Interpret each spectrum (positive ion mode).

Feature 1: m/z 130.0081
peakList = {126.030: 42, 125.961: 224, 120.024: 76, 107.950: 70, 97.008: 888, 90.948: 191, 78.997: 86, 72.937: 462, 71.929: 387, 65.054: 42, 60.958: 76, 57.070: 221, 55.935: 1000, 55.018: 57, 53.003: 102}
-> Likely inorganic or metal-containing ion. Retention time: 3.9 min.

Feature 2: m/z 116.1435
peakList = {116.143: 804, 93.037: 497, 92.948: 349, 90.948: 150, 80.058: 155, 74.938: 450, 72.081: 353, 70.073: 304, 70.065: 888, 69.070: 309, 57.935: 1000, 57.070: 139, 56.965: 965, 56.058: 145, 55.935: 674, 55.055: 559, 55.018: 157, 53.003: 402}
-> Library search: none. No confident formula. Neutral losses: C3H9N to 57.070. Small ions: 72.081 C4H10N+, 57.070 C4H9+. Retention time: 3.9 min.

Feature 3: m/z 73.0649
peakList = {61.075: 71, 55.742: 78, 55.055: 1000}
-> The ion is C4H9O+. Retention time: 3.9 min.
Chance of each structure for C4H8O [M+H]+: 14% 2-methylpropanal, CC(C)C=O; 8% Butanone, CCC(C)=O; 4% Butanal, CCCC=O; 74% none of these
Peak formulas, by exact mass: 55.055: C4H7+

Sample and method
Species: Homo sapiens
Instrument: Q Exactive
Clinical group: first episode psychosis
Material: plasma
Study: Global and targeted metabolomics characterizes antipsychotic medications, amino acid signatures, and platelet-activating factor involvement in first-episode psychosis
